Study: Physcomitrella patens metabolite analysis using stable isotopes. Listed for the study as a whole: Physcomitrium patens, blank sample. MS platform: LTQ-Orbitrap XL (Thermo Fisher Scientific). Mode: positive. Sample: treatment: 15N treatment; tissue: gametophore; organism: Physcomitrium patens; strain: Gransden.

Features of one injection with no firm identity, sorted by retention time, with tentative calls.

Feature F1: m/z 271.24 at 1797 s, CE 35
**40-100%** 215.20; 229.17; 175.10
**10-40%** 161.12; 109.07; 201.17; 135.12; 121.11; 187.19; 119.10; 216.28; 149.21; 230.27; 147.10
Ion formula probably C20H31+. This spectrum alone may not be enough to confirm it.

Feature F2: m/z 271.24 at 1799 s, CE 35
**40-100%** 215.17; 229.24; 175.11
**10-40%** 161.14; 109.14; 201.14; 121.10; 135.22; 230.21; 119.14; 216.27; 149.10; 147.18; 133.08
Ion formula probably C20H31+. This spectrum alone may not be enough to confirm it.

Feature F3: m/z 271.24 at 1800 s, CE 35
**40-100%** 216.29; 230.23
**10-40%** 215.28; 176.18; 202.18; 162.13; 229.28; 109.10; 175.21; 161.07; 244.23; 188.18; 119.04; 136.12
Ion formula probably C20H31+. This spectrum alone may not be enough to confirm it.

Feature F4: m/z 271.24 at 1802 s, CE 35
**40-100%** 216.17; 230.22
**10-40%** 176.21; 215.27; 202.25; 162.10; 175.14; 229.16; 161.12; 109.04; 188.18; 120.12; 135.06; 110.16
Ion formula probably C20H31+. This spectrum alone may not be enough to confirm it.

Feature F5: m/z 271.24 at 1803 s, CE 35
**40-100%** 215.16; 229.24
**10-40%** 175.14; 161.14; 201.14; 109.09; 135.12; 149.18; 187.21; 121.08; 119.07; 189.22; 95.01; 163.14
Ion formula probably C20H31+. This spectrum alone may not be enough to confirm it.

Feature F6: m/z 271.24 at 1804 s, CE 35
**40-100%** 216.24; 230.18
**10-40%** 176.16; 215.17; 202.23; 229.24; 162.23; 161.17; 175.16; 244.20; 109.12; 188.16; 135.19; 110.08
Ion formula probably C20H31+. This spectrum alone may not be enough to confirm it.

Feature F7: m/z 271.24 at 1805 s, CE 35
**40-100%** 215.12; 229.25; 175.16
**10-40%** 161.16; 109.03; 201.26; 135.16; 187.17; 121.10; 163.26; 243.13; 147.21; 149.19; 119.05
Ion formula probably C20H31+. This spectrum alone may not be enough to confirm it.

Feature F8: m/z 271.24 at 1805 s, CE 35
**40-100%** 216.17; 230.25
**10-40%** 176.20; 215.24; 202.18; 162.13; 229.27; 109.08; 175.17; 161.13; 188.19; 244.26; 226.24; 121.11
Ion formula probably C20H31+. This spectrum alone may not be enough to confirm it.

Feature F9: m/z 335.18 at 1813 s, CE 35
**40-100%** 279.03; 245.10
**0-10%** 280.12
Ion formula probably C19H27O5+. This spectrum alone may not be enough to confirm it.

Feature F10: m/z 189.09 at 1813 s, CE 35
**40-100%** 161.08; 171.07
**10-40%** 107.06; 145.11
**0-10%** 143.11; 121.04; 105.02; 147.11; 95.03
Ion formula probably C12H13O2+. This spectrum alone may not be enough to confirm it.

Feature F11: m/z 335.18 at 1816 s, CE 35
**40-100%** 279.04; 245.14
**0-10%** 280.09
Ion formula probably C19H27O5+. This spectrum alone may not be enough to confirm it.

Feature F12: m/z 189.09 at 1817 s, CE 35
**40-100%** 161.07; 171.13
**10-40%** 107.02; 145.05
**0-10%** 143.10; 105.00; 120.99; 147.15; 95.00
Ion formula probably C12H13O2+. This spectrum alone may not be enough to confirm it.

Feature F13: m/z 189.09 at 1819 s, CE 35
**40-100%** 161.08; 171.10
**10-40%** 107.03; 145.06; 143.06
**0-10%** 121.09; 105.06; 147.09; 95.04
Ion formula probably C12H13O2+. This spectrum alone may not be enough to confirm it.

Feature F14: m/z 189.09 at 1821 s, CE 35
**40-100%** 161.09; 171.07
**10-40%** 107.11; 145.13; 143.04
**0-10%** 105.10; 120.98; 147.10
Ion formula probably C12H13O2+. This spectrum alone may not be enough to confirm it.

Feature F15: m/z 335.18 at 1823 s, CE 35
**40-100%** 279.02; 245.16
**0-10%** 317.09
Ion formula probably C19H27O5+. This spectrum alone may not be enough to confirm it.

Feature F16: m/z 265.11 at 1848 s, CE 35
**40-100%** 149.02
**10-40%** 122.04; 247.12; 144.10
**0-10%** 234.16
Ion formula probably C12H17N4OS+. This spectrum alone may not be enough to confirm it.

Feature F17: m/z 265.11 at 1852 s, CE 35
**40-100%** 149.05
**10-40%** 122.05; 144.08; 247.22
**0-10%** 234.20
Ion formula probably C12H17N4OS+. This spectrum alone may not be enough to confirm it.

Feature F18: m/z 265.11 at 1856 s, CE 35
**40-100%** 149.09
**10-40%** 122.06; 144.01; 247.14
Ion formula probably C12H17N4OS+. This spectrum alone may not be enough to confirm it.

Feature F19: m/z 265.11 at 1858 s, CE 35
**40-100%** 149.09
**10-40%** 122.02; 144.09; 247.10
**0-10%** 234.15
Tentatively Thiamine, Cc1ncc(C[n+]2csc(CCO)c2C)c(N)n1 (C12H17N4OS, [M]+). This spectrum alone may not be enough to confirm it.
Ranked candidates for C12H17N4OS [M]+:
- 0.52 Thiamine, Cc1ncc(C[n+]2csc(CCO)c2C)c(N)n1
- 0.48 something else

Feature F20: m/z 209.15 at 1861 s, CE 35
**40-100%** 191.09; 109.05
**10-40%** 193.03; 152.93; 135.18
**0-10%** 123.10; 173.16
Ion formula probably C13H21O2+. This spectrum alone may not be enough to confirm it.

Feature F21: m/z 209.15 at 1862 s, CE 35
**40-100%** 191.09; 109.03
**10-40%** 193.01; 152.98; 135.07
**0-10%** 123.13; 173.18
Ion formula probably C13H21O2+. This spectrum alone may not be enough to confirm it.

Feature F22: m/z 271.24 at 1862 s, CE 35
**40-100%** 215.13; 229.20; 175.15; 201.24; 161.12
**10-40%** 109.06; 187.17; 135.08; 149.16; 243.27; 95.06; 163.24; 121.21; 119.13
Ion formula probably C20H31+. This spectrum alone may not be enough to confirm it.

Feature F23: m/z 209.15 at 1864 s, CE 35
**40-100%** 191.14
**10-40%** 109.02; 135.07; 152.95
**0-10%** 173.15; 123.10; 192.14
Ion formula probably C13H21O2+. This spectrum alone may not be enough to confirm it.

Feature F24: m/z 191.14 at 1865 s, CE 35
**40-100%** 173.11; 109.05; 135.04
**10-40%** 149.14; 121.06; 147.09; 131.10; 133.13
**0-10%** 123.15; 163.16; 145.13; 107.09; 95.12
Ion formula probably C13H19O+. This spectrum alone may not be enough to confirm it.

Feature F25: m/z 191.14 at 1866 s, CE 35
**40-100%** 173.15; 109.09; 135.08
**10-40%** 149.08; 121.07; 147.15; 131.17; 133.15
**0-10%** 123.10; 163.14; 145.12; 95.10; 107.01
Ion formula probably C13H19O+. This spectrum alone may not be enough to confirm it.

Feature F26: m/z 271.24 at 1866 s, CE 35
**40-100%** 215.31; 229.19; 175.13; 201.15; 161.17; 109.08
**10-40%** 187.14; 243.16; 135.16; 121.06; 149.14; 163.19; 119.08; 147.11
Ion formula probably C20H31+. This spectrum alone may not be enough to confirm it.

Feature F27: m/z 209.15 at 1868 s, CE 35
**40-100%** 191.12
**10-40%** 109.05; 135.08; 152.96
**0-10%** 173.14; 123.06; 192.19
Ion formula probably C13H21O2+. This spectrum alone may not be enough to confirm it.

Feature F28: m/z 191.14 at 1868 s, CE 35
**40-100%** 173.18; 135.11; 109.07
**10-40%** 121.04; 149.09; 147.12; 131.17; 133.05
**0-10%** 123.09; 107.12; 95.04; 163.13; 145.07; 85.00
Ion formula probably C13H19O+. This spectrum alone may not be enough to confirm it.

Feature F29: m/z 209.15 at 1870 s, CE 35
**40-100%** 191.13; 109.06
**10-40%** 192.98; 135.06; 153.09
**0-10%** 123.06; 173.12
Ion formula probably C13H21O2+. This spectrum alone may not be enough to confirm it.
